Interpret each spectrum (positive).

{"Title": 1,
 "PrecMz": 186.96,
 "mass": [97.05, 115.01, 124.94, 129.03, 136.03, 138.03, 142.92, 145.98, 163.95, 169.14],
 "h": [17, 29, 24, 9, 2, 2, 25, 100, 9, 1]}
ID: Reads as inorganic or metal-containing ion. This scan alone may not settle the call. Eluted at 2013 s. CE 35.

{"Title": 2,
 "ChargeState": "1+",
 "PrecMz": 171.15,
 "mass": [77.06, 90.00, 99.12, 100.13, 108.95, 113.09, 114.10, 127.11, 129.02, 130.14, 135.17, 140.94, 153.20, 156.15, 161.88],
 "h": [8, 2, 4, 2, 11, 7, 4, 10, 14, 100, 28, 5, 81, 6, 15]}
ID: Tentative composition C9H19N2O+. This scan alone may not settle the call. Eluted at 2008 s. CE 35.

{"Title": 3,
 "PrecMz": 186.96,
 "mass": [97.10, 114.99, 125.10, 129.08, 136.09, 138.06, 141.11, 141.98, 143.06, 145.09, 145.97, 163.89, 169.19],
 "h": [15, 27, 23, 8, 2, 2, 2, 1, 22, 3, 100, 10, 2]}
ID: Reads as inorganic or metal-containing ion. This scan alone may not settle the call. Eluted at 1997 s. CE 35.

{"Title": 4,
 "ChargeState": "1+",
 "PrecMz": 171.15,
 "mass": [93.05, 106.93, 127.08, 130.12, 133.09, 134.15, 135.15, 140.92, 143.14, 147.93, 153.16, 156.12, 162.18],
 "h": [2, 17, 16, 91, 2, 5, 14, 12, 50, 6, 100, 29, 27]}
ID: Tentative composition C9H19N2O+. This scan alone may not settle the call. Eluted at 2000 s. CE 35.

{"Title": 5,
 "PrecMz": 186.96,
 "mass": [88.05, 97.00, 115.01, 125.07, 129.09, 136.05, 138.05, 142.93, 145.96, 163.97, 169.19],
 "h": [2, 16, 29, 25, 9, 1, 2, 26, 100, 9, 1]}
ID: Reads as inorganic or metal-containing ion. This scan alone may not settle the call. Eluted at 1927 s. CE 35.

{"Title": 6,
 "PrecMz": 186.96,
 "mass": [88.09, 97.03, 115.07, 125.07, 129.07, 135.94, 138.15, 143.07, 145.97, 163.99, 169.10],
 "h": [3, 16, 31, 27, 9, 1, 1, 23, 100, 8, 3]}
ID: Reads as inorganic or metal-containing ion. This scan alone may not settle the call. Eluted at 1995 s. CE 35.

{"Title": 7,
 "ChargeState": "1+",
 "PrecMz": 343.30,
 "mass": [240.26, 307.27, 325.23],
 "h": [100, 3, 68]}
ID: Tentative composition C19H39N2O3+. This scan alone may not settle the call. Eluted at 1985 s. CE 35.

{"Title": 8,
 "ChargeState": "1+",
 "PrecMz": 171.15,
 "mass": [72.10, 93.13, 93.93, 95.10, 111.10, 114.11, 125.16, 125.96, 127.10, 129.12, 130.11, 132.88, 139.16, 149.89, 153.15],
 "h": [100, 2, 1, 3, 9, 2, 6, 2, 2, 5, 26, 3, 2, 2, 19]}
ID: Tentative composition C9H19N2O+. This scan alone may not settle the call. Eluted at 2005 s. CE 35.

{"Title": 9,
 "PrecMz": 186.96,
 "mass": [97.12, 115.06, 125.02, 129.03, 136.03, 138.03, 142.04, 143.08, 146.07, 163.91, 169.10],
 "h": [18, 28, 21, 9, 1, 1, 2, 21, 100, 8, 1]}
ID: Reads as inorganic or metal-containing ion. This scan alone may not settle the call. Eluted at 2010 s. CE 35.

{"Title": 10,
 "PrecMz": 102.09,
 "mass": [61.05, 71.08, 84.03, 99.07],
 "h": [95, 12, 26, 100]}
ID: Tentative composition C5H12NO+. This scan alone may not settle the call. Eluted at 2002 s. CE 35.

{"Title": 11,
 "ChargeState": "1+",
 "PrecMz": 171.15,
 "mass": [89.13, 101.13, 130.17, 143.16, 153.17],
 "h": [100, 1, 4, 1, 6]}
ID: Tentative composition C9H19N2O+. This scan alone may not settle the call. Eluted at 2010 s. CE 35.

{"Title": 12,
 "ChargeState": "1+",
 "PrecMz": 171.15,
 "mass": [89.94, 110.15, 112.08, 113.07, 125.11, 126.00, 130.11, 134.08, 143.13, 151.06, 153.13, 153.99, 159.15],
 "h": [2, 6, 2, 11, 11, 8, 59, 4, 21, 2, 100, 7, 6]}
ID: Tentative composition C9H19N2O+. This scan alone may not settle the call. Eluted at 2016 s. CE 35.

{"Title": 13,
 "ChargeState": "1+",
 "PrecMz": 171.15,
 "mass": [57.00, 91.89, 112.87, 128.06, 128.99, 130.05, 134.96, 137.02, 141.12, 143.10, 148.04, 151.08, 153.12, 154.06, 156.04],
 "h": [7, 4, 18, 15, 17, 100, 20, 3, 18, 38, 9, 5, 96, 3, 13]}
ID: Tentative composition C9H19N2O+. This scan alone may not settle the call. Eluted at 2003 s. CE 35.

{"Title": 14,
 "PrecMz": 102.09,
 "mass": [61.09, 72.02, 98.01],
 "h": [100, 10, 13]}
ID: Tentative composition C5H12NO+. This scan alone may not settle the call. Eluted at 2010 s. CE 35.

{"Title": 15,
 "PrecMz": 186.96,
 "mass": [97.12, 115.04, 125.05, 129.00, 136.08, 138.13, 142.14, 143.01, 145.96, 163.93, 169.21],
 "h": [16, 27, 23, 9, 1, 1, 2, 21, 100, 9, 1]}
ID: Reads as inorganic or metal-containing ion. This scan alone may not settle the call. Eluted at 2000 s. CE 35.

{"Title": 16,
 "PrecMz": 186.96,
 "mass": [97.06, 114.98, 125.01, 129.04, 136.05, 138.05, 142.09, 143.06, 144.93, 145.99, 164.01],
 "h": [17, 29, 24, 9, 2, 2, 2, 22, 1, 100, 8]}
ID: Reads as inorganic or metal-containing ion. This scan alone may not settle the call. Eluted at 1935 s. CE 35.

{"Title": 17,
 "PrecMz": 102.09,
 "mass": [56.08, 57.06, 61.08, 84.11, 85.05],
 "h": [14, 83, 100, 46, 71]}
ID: Tentative composition C5H12NO+. This scan alone may not settle the call. Eluted at 2007 s. CE 35.

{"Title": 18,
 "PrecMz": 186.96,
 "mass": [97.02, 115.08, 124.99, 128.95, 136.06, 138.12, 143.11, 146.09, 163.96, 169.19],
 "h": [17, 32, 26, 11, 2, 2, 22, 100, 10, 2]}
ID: Reads as inorganic or metal-containing ion. This scan alone may not settle the call. Eluted at 2005 s. CE 35.

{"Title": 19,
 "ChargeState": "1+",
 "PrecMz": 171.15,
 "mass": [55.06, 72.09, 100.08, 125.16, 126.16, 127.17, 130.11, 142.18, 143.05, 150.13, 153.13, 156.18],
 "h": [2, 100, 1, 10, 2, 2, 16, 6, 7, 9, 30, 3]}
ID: Tentative composition C9H19N2O+. This scan alone may not settle the call. Eluted at 2013 s. CE 35.

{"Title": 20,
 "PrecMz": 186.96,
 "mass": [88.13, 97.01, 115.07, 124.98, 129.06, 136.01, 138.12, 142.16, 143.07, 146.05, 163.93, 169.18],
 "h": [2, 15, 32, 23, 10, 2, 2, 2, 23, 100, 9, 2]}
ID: Reads as inorganic or metal-containing ion. This scan alone may not settle the call. Eluted at 1992 s. CE 35.

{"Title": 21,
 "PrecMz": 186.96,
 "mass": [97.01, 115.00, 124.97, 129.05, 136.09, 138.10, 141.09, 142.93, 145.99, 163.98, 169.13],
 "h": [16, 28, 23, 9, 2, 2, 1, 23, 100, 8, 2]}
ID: Reads as inorganic or metal-containing ion. This scan alone may not settle the call. Eluted at 2007 s. CE 35.

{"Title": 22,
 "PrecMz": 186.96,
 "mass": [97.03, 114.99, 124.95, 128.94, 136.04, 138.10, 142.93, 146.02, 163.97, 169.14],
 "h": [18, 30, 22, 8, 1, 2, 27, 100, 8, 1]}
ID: Reads as inorganic or metal-containing ion. This scan alone may not settle the call. Eluted at 1932 s. CE 35.

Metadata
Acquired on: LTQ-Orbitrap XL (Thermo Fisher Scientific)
Run details: blank injection
Data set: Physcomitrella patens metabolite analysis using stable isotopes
